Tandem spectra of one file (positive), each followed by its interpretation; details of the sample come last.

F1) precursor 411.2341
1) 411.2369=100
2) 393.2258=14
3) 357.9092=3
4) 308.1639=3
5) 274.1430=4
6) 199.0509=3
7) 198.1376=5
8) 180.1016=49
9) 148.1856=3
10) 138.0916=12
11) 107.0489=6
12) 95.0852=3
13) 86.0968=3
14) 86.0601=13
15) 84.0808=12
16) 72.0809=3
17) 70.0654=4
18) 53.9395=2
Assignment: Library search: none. No confident formula. Fragments with one fitting formula: 138.0916 C8H12NO+, 107.0489 C7H7O+, 95.0852 C7H11+, 86.0968 C5H12N+, 86.0601 C4H8NO+, 84.0808 C5H10N+, 72.0809 C4H10N+, 70.0654 C4H8N+. It comes off at 3.2 min.

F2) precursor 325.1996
1) 325.2009=55 [C18H29O5+ precursor]
2) 289.1797=19 [C18H25O3+]
3) 263.1617=14
4) 261.1851=13 [C17H25O2+]
5) 202.0844=12
6) 160.0755=100
7) 151.1116=18 [C10H15O+]
8) 133.1009=46 [C10H13+]
9) 109.1013=24 [C8H13+]
10) 109.0647=18 [C7H9O+]
11) 107.0856=15 [C8H11+]
12) 105.0698=17 [C8H9+]
13) 95.0853=13 [C7H11+]
14) 93.0698=20 [C7H9+]
15) 91.0543=16 [C7H7+]
16) 83.0492=67 [C5H7O+]
17) 81.0700=26 [C6H9+]
18) 67.0545=12 [C5H7+]
Assignment: Ion formula probably C18H29O5+. Another ion of the same compound would help confirm this. It comes off at 3.3 min.

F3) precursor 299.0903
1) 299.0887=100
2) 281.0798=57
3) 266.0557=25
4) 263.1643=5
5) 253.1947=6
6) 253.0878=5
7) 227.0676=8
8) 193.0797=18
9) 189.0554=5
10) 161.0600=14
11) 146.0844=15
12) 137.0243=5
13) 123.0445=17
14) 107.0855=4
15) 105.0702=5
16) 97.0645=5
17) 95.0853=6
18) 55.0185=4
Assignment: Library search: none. No confident formula. Losses from the precursor: H2O to 281.0798. Fragments with one fitting formula: 123.0445 C7H7O2+, 107.0855 C8H11+, 105.0702 C8H9+, 97.0645 C6H9O+, 95.0853 C7H11+. It comes off at 3.2 min.

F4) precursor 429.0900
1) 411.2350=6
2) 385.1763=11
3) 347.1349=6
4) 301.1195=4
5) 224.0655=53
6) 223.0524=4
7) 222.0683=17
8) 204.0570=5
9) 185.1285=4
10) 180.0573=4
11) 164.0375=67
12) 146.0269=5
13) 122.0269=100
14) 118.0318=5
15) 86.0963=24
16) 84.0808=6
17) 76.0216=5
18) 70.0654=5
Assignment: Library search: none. No confident formula. Fragments with one fitting formula: 86.0963 C5H12N+, 84.0808 C5H10N+, 70.0654 C4H8N+. It comes off at 3.2 min.

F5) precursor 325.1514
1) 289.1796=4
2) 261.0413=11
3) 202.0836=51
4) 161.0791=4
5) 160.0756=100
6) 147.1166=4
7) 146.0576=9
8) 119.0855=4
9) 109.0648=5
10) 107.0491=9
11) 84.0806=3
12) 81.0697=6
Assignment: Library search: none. No confident formula. Fragments with one fitting formula: 107.0491 C7H7O+, 81.0697 C6H9+. It comes off at 3.3 min.

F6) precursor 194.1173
1) 194.1172=100 [C11H16NO2+ precursor]
2) 175.1111=5
3) 149.0963=2
4) 148.1203=2
5) 148.0757=7 [C9H10NO+]
6) 147.1164=4
7) 136.0469=2
8) 135.1166=2
9) 135.0438=74 [C8H7O2+]
10) 134.0596=2
11) 133.1008=5 [C10H13+]
12) 119.0855=2
13) 107.0854=2
14) 107.0489=4 [C7H7O+]
15) 95.0489=2
16) 93.0695=2
17) 91.0542=4 [C7H7+]
18) 58.0655=20 [C3H8N+]
Assignment: Tentatively (4-carboxyphenyl)methyl-trimethylazanium, C[N+](C)(C)Cc1ccc(C(=O)O)cc1 or a related isomer (C11H16NO2, [M]+). It comes off at 3.2 min.
Candidates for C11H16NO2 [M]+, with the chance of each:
  (4-carboxyphenyl)methyl-trimethylazanium, C[N+](C)(C)Cc1ccc(C(=O)O)cc1 (0.48)
  (3-carboxyphenyl)methyl-trimethylazanium, C[N+](C)(C)Cc1cccc(C(=O)O)c1 (0.06)
  none of these (0.46)

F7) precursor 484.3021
1) 484.3013=100 [C24H42N3O7+ precursor]
2) 466.2858=4
3) 438.2960=12 [C23H40N3O5+]
4) 354.1999=4
5) 308.1961=7 [C16H26N3O3+]
6) 282.1812=16 [C14H24N3O3+]
7) 236.1744=5
8) 156.0768=61 [C6H10N3O2+]
9) 136.0755=3 [C8H10NO+]
10) 120.0800=4 [C8H10N+]
11) 112.0872=5 [C5H10N3+]
12) 110.0712=72 [C5H8N3+]
13) 95.0853=5 [C7H11+]
14) 95.0600=5 [C5H7N2+]
15) 93.0698=5 [C7H9+]
16) 86.0965=4 [C5H12N+]
17) 84.0807=13 [C5H10N+]
18) 70.0654=5 [C4H8N+]
Assignment: Ion formula probably C24H42N3O7+. It comes off at 3.2 min.

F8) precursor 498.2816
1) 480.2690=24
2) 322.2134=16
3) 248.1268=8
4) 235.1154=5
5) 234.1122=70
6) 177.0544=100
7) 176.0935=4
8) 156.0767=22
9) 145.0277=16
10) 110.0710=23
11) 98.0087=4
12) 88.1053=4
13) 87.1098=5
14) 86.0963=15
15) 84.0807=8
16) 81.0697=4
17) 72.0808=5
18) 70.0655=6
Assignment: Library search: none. Candidate ion formulas, none certain: C24H40N3O8+ 0.10. Fragments with one fitting formula: 156.0767 C6H10N3O2+, 110.0710 C5H8N3+, 86.0963 C5H12N+, 84.0807 C5H10N+, 72.0808 C4H10N+, 70.0655 C4H8N+. It comes off at 3.2 min.

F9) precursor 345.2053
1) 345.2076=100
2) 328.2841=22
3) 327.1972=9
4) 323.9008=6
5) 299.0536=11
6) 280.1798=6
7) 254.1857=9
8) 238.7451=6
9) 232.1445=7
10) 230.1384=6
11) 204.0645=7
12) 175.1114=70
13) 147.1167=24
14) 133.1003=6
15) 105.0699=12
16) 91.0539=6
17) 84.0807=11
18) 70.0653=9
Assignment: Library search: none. No confident formula. Fragments with one fitting formula: 147.1167 C11H15+, 105.0699 C8H9+, 91.0539 C7H7+, 84.0807 C5H10N+, 70.0653 C4H8N+. It comes off at 3.2 min.

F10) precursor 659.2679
1) 616.2816=5
2) 615.2776=64 [C32H40N4NaO7+]
3) 598.0610=5
4) 548.8583=5
5) 475.2059=11
6) 474.2018=20
7) 378.0602=5 [C20H12NO7+]
8) 336.1401=10
9) 335.1352=100
10) 329.1467=33 [C16H22N2NaO4+]
11) 291.1464=8 [C17H20N2NaO+]
12) 163.0604=63
13) 162.0533=7
14) 132.1550=5
15) 86.0966=18 [C5H12N+]
Assignment: Ion formula probably C33H40N4NaO9+. It comes off at 3.2 min.

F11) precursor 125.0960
1) 125.0960=63 [C8H13O+ precursor]
2) 120.9807=6
3) 107.0854=14 [C8H11+]
4) 102.9701=19
5) 97.1011=23 [C7H13+]
6) 84.9597=100
7) 84.0445=3
8) 83.0856=6 [C6H11+]
9) 83.0492=9 [C5H7O+]
10) 81.0700=29 [C6H9+]
11) 79.0543=15 [C6H7+]
12) 71.9521=6
13) 69.0702=11 [C5H9+]
14) 69.0338=5 [C4H5O+]
15) 67.0545=9 [C5H7+]
16) 56.9652=6
17) 55.0547=45 [C4H7+]
18) 55.0183=9 [C3H3O+]
Assignment: C8H13O+; most likely C8H12O as [M+H]+. No structure assigned. It comes off at 3.3 min.
Candidates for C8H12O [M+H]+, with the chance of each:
  3,5-Dimethyl-2-cyclohexen-1-one, CC1=CC(=O)CC(C)C1 (0.04)
  3,4-dimethylcyclohex-2-en-1-one, CC1=CC(=O)CCC1C (0.04)
  2,5-dimethylcyclohex-2-en-1-one, CC1=CCC(C)CC1=O (0.04)
  none of these (0.88)

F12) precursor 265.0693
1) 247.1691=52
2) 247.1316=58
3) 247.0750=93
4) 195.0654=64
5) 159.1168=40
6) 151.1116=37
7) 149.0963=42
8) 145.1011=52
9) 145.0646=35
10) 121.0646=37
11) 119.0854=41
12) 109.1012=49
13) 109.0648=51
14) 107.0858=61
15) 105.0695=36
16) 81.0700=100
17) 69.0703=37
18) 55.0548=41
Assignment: Composition C12H10N4NaO2+; not identified further. Another ion of the same compound would help confirm this. It comes off at 3.3 min.

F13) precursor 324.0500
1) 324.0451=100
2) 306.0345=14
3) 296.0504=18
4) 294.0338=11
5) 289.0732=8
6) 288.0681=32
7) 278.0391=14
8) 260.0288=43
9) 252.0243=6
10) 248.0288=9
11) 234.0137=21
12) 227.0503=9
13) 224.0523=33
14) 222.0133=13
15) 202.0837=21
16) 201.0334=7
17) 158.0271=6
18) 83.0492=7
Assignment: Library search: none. No confident formula. Fragments with one fitting formula: 83.0492 C5H7O+. It comes off at 3.2 min.

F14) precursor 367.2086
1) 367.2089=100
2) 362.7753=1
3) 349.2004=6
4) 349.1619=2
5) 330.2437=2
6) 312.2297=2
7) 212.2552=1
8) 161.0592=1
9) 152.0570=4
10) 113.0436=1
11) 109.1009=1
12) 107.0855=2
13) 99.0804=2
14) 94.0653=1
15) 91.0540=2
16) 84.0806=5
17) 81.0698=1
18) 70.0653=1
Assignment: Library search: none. No confident formula. Fragments with one fitting formula: 109.1009 C8H13+, 107.0855 C8H11+, 99.0804 C6H11O+, 94.0653 C6H8N+, 91.0540 C7H7+, 84.0806 C5H10N+, 81.0698 C6H9+, 70.0653 C4H8N+. It comes off at 3.3 min.

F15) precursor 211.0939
1) 211.0939=18 [C9H16NaO4+ precursor]
2) 193.1223=56
3) 178.0466=37
4) 175.1114=39
5) 157.1013=26
6) 147.1167=32
7) 133.1016=20
8) 131.0855=19
9) 119.0853=37 [C9H11+]
10) 105.0697=24 [C8H9+]
11) 95.0492=44 [C6H7O+]
12) 91.0543=27 [C7H7+]
13) 83.0855=40 [C6H11+]
14) 83.0492=40 [C5H7O+]
15) 81.0701=33 [C6H9+]
16) 81.0336=100 [C5H5O+]
17) 67.0546=23 [C5H7+]
18) 55.0547=26 [C4H7+]
Assignment: Ion formula probably C9H16NaO4+. It comes off at 3.3 min.
Candidates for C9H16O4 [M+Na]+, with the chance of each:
  Azelaic acid, O=C(O)CCCCCCCC(=O)O (0.27)
  Suberic acid monomethyl ester, COC(=O)CCCCCCC(=O)O (0.04)
  none of these (0.69)

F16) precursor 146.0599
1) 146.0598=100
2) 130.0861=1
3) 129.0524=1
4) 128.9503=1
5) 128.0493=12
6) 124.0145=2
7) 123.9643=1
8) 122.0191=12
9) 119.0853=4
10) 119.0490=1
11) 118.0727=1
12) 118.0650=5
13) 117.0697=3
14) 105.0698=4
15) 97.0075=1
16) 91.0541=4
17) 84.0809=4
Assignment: Composition C9H8NO+; not identified further. It comes off at 3.2 min.

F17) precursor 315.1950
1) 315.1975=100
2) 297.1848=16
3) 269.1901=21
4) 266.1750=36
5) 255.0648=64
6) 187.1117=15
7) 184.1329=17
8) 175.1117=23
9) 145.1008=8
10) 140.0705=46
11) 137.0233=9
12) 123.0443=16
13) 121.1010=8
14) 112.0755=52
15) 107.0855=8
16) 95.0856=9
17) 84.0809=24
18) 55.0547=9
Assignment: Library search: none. No confident formula. Losses from the precursor: H2O to 297.1848, CH2O2 to 269.1901. Fragments with one fitting formula: 145.1008 C11H13+, 123.0443 C7H7O2+, 121.1010 C9H13+, 112.0755 C6H10NO+, 107.0855 C8H11+, 95.0856 C7H11+, 84.0809 C5H10N+, 55.0547 C4H7+. It comes off at 3.2 min.

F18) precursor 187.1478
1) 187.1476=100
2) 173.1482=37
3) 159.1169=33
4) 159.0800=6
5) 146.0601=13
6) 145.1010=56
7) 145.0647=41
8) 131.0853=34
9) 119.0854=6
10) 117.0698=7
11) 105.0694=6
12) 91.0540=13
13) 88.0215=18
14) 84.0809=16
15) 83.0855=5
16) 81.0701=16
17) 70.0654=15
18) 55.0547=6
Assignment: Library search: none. No confident formula. Losses from the precursor: C2H4 to 159.1169, C3H6 to 145.1010, C4H8 to 131.0853, C5H8 to 119.0854. Fragments with one fitting formula: 159.1169 C12H15+, 145.1010 C11H13+, 131.0853 C10H11+, 119.0854 C9H11+, 117.0698 C9H9+, 105.0694 C8H9+, 91.0540 C7H7+, 83.0855 C6H11+, 81.0701 C6H9+, 55.0547 C4H7+. It comes off at 3.3 min.

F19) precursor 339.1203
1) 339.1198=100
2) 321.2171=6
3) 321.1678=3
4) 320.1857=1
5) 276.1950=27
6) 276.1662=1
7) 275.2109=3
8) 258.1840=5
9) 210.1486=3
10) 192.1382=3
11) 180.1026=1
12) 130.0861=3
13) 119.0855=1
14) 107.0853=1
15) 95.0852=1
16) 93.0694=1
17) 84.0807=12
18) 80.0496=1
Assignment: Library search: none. No confident formula. Fragments with one fitting formula: 130.0861 C6H12NO2+, 84.0807 C5H10N+. It comes off at 3.3 min.

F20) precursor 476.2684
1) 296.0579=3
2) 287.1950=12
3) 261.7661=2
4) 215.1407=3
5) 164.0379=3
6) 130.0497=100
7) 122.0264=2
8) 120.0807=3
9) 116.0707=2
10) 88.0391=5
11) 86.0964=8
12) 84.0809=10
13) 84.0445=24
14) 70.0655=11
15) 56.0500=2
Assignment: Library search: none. No confident formula. Fragments with one fitting formula: 130.0497 C5H8NO3+, 88.0391 C3H6NO2+, 86.0964 C5H12N+, 84.0809 C5H10N+, 84.0445 C4H6NO+, 70.0655 C4H8N+. It comes off at 3.2 min.

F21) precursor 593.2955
1) 453.2188=12
2) 452.9614=3
3) 452.2175=100 [C25H30N3O5+]
4) 313.1536=20 [C18H21N2O3+]
5) 312.1440=18
6) 311.1385=86 [C18H19N2O3+]
7) 307.1653=13 [C16H23N2O4+]
8) 287.1377=27 [C16H19N2O3+]
9) 261.1221=4 [C14H17N2O3+]
10) 166.0860=44 [C9H12NO2+]
11) 164.0704=40 [C9H10NO2+]
12) 148.0752=20 [C9H10NO+]
13) 140.0703=32 [C7H10NO2+]
14) 136.0755=5 [C8H10NO+]
15) 122.0597=4
16) 86.0964=7 [C5H12N+]
17) 84.0446=3
18) 70.0654=4
Assignment: C32H41N4O7+; most likely C32H40N4O7 as [M+H]+. No structure assigned. It comes off at 3.2 min.

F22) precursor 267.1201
1) 267.1188=100 [C12H20NaO5+ precursor]
2) 249.0890=4
3) 239.1056=9
4) 221.0967=12
5) 205.1197=36 [C11H18NaO2+]
6) 173.0959=75 [C12H13O+]
7) 166.1222=29
8) 147.0801=41 [C10H11O+]
9) 147.0439=4 [C9H7O2+]
10) 145.0646=22 [C10H9O+]
11) 135.0797=9 [C9H11O+]
12) 133.0645=23 [C9H9O+]
13) 121.0646=26 [C8H9O+]
14) 107.0490=49 [C7H7O+]
15) 105.0695=7 [C8H9+]
16) 101.0595=14 [C5H9O2+]
17) 84.0807=7
18) 55.0546=8 [C4H7+]
Assignment: Ion formula probably C12H20NaO5+. Another ion of the same compound would help confirm this. It comes off at 3.2 min.

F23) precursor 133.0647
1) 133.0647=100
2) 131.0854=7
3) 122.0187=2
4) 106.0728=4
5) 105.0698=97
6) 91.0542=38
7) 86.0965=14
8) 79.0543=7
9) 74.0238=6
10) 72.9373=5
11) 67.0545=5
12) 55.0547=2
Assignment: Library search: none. No confident formula. Losses from the precursor: CO to 105.0698, C2H2O to 91.0542. Fragments with one fitting formula: 105.0698 C8H9+, 91.0542 C7H7+, 86.0965 C5H12N+, 79.0543 C6H7+, 67.0545 C5H7+. It comes off at 3.3 min.

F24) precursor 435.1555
1) 435.1552=100 [C19H28N2NaO6S+ precursor]
2) 417.1441=4 [C19H26N2NaO5S+]
3) 386.2924=1
4) 361.0816=3 [C15H18N2NaO5S+]
5) 333.0893=1 [C16H17N2O4S+]
6) 305.0927=10 [C13H18N2NaO3S+]
7) 305.0622=1
8) 212.8305=1
9) 166.8221=1
10) 144.0044=1
11) 112.1305=1
12) 86.0964=3 [C5H12N+]
13) 85.0644=1 [C5H9O+]
14) 84.0807=4 [C5H10N+]
15) 72.0808=1 [C4H10N+]
16) 70.0654=1 [C4H8N+]
17) 63.9680=1
Assignment: C19H28N2NaO6S+; most likely C19H28N2O6S as [M+Na]+. No structure assigned. It comes off at 3.3 min.
Candidates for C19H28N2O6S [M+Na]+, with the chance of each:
  CC(C)(CO)C(O)C(=O)NCCC(=O)NCCSC(=O)C(O)c1ccccc1 (in silico) (0.17)
  CC(C)(CO)C(O)C(=O)NCCC(=O)NCCSC(=O)Cc1ccc(O)cc1 (in silico) (0.05)
  none of these (0.78)

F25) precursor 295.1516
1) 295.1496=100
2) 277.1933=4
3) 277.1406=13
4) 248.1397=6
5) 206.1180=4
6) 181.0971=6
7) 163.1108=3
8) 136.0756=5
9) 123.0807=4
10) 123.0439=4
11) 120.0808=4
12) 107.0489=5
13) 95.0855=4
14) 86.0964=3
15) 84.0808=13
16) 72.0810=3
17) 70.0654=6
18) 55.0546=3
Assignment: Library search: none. No confident formula. Losses from the precursor: H2O to 277.1406, C5H8O4 to 163.1108. Fragments with one fitting formula: 136.0756 C8H10NO+, 123.0807 C8H11O+, 120.0808 C8H10N+, 95.0855 C7H11+, 86.0964 C5H12N+, 84.0808 C5H10N+, 72.0810 C4H10N+, 70.0654 C4H8N+, 55.0546 C4H7+. It comes off at 3.2 min.

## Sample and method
Sample origin: Mus musculus
Acquired on: Q Exactive
Treatment: MV
Strain: C57BL/6N
Latitude and longitude as deposited: 42.06 N, 87.67 W
Sleep: ad libitum
Time: surgery
Method: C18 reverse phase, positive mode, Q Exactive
Material: stool
Extract: methanol-water (1:1)
Dataset: ONR Primary - Stool
MassIVE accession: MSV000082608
